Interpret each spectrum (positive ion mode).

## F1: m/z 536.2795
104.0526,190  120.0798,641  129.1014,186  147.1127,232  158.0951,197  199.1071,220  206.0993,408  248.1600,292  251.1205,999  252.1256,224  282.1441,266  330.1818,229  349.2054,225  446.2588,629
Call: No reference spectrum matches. No confident formula. Small ions: 158.0951 C11H12N+, 120.0798 C8H10N+. Eluted at 170 s.

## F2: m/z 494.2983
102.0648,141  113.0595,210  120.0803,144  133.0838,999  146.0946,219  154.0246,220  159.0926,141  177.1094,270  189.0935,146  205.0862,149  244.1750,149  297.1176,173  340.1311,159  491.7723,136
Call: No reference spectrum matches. No confident formula. Small ions: 120.0803 C8H10N+, 113.0595 C6H9O2+, 102.0648 C3H8N3O+. Eluted at 170 s.

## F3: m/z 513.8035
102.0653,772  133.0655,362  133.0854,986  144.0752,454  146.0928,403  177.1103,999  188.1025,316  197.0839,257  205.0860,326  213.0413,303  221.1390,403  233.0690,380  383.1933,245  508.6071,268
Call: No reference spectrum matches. No confident formula. Small ions: 144.0752 C5H10N3O2+, 102.0653 C3H8N3O+. Eluted at 171 s.

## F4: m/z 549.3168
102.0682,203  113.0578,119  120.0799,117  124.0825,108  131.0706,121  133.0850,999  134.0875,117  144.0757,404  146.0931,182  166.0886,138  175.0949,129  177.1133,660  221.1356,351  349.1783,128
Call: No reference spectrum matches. No confident formula. Small ions: 144.0757 C5H10N3O2+, 131.0706 C6H11O3+, 120.0799 C8H10N+. Eluted at 172 s.

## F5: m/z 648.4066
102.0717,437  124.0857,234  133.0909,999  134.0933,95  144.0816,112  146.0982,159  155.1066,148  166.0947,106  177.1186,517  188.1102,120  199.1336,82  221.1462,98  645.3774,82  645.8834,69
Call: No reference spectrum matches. No confident formula. Small ions: 155.1066 C9H15O2+, 124.0857 C6H10N3+. Eluted at 175 s.

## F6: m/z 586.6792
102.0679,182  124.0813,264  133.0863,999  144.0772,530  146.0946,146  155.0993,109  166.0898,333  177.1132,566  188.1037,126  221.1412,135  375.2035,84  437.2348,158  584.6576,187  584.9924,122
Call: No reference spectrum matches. No confident formula. Small ions: 133.0863 C6H13O3+. Eluted at 181 s.

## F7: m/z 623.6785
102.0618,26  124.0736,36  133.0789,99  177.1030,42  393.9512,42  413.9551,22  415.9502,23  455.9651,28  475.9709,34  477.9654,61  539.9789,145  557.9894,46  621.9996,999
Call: Likely inorganic or metal-containing ion. Eluted at 182 s.

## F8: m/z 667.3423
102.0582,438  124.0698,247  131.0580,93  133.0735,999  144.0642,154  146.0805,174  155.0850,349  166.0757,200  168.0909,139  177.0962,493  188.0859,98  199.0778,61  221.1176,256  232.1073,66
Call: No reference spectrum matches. No confident formula. Small ions: 155.0850 C12H11+, 146.0805 C6H12NO3+, 144.0642 C6H10NO3+. Eluted at 184 s.

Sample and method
Sample origin: Homo sapiens
MS platform: maXis
Material: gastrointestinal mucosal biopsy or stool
Method: organic extract, maXis
Project: Human dataset
MassIVE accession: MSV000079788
